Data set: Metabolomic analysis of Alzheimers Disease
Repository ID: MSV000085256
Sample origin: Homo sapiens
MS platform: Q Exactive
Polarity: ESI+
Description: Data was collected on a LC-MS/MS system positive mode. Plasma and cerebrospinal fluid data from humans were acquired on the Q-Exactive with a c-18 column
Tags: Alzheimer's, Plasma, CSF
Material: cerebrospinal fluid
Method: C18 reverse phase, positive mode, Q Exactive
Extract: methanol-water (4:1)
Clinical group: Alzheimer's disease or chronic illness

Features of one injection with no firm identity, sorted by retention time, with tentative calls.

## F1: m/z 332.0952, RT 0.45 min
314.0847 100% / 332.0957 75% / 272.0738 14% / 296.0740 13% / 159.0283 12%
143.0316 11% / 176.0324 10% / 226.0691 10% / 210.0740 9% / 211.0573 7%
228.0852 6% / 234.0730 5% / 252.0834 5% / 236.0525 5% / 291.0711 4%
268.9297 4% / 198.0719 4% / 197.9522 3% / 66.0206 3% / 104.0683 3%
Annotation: [M+Na]+ of C11H19NO9; best candidate, uncertain: N-acetylneuraminate, CC(=O)NC1C(O)CC(O)(C(=O)O)OC1C(O)C(O)CO.

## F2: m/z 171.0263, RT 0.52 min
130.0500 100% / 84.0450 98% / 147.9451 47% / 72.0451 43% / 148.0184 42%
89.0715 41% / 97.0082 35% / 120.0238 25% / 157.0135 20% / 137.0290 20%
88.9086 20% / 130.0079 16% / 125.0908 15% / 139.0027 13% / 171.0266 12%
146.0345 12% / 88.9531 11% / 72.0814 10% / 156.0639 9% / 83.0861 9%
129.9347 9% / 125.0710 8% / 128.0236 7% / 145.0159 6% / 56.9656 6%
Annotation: No confident formula. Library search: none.

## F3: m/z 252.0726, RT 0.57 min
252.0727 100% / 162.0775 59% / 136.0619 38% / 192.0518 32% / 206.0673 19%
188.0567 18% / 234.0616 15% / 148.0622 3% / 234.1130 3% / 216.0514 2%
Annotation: Likely 2-(9H-purin-6-ylamino)butanedioic acid, O=C(O)CC(Nc1ncnc2[nH]cnc12)C(=O)O (C9H9N5O4, [M+H]+). Class: Carboxylic acids and derivatives. (p = 0.71).
Peaks: 252.0727 = precursor | 206.0673 = C8H8N5O2+ | 192.0518 = C7H6N5O2+ | 188.0567 = C8H6N5O+ | 162.0775 = C7H8N5+ | 148.0622 = C6H6N5+
Structure candidates for C9H9N5O4 [M+H]+, most likely first: 2-(9H-purin-6-ylamino)butanedioic acid, O=C(O)CC(Nc1ncnc2[nH]cnc12)C(=O)O 0.71 | not listed 0.29

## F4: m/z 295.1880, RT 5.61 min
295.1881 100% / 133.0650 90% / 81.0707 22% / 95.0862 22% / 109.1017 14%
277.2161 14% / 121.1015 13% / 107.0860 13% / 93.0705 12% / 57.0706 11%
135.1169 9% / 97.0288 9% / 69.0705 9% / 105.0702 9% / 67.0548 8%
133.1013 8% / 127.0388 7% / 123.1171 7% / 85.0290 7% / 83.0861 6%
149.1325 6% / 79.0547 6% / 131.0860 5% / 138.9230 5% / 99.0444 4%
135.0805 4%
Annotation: Ion formula probably C15H28NaO4+. (p = 0.56).
Peaks: 295.1881 = precursor | 149.1325 = C11H17+ | 135.1169 = C10H15+ | 135.0805 = C9H11O+ | 133.1013 = C10H13+ | 133.0650 = C9H9O+ | 131.0860 = C10H11+ | 127.0388 = C6H7O3+ | 123.1171 = C9H15+ | 121.1015 = C9H13+ | 109.1017 = C8H13+ | 107.0860 = C8H11+ | 105.0702 = C8H9+ | 99.0444 = C5H7O2+ | 97.0288 = C5H5O2+ | 95.0862 = C7H11+ | 93.0705 = C7H9+ | 85.0290 = C4H5O2+ | 83.0861 = C6H11+ | 81.0707 = C6H9+ | 79.0547 = C6H7+ | 69.0705 = C5H9+ | 67.0548 = C5H7+ | 57.0706 = C4H9+

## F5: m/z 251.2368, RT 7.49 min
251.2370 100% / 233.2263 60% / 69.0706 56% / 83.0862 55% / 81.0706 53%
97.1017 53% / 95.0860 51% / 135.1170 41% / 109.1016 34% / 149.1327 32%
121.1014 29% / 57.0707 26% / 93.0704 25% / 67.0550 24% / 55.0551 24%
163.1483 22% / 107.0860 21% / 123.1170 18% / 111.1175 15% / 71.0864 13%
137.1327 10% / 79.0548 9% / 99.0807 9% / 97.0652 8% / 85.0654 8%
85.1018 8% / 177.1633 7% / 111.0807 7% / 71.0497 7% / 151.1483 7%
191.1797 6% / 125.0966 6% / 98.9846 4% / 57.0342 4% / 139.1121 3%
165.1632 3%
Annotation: Ion formula C17H31O+; adduct and structure open. (p = 1.00).
Peaks: 251.2370 = precursor | 191.1797 = C14H23+ | 163.1483 = C12H19+ | 151.1483 = C11H19+ | 149.1327 = C11H17+ | 139.1121 = C9H15O+ | 137.1327 = C10H17+ | 135.1170 = C10H15+ | 125.0966 = C8H13O+ | 123.1170 = C9H15+ | 121.1014 = C9H13+ | 111.1175 = C8H15+ | 111.0807 = C7H11O+ | 109.1016 = C8H13+ | 107.0860 = C8H11+ | 99.0807 = C6H11O+ | 97.1017 = C7H13+ | 97.0652 = C6H9O+ | 95.0860 = C7H11+ | 93.0704 = C7H9+ | 85.1018 = C6H13+ | 85.0654 = C5H9O+ | 83.0862 = C6H11+ | 81.0706 = C6H9+ | 79.0548 = C6H7+ | 71.0864 = C5H11+ | 71.0497 = C4H7O+ | 69.0706 = C5H9+ | 67.0550 = C5H7+ | 57.0707 = C4H9+ | 57.0342 = C3H5O+ | 55.0551 = C4H7+

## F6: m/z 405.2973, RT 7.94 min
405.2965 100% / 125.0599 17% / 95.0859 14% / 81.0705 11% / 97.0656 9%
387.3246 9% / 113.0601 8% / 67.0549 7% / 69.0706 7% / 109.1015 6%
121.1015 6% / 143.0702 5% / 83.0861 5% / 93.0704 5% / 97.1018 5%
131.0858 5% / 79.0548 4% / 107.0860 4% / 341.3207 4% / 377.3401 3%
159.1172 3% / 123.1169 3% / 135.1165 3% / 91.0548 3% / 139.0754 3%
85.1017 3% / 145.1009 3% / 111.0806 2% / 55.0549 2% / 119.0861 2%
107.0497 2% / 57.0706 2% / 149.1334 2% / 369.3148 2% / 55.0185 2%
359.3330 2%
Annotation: Low-mass fragments fit 159.1172 C12H15+, 149.1334 C11H17+, 131.0858 C10H11+, 125.0599 C7H9O2+, 123.1169 C9H15+, 121.1015 C9H13+, 119.0861 C9H11+, 113.0601 C6H9O2+, 111.0806 C7H11O+, 109.1015 C8H13+, 107.0860 C8H11+, 107.0497 C7H7O+, 97.1018 C7H13+, 97.0656 C6H9O+, 95.0859 C7H11+, 93.0704 C7H9+, 91.0548 C7H7+, 85.1017 C6H13+, 83.0861 C6H11+, 81.0705 C6H9+, 79.0548 C6H7+, 69.0706 C5H9+, 67.0549 C5H7+, 55.0549 C4H7+, 55.0185 C3H3O+. Commonly read as 91.0548 (benzyl or tropylium), though other structures fit. Formula candidates: C23H42NaO4+ (score 0.13, explains 82%). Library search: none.

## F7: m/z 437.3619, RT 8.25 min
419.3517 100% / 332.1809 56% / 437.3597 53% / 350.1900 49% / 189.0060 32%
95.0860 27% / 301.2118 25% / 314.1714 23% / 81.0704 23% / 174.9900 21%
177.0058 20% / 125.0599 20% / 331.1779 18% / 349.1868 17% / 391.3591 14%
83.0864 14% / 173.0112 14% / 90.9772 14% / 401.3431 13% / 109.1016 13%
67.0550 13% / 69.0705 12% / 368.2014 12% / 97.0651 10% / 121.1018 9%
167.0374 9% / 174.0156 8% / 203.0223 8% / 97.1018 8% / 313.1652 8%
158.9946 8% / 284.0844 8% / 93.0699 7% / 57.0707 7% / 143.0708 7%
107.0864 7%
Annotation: Mass differences fit 2 H2O to 401.3431, CH2O2 to 391.3591. Low-mass fragments fit 143.0708 C7H11O3+, 125.0599 C7H9O2+, 121.1018 C9H13+, 109.1016 C8H13+, 107.0864 C8H11+, 97.1018 C7H13+, 97.0651 C6H9O+, 95.0860 C7H11+, 93.0699 C7H9+, 83.0864 C6H11+, 81.0704 C6H9+, 69.0705 C5H9+, 67.0550 C5H7+. No confident formula. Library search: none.

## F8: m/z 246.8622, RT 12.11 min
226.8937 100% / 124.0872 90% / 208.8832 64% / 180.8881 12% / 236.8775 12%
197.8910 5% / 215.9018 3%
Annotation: Likely inorganic or metal-containing ion. (p = 0.80)
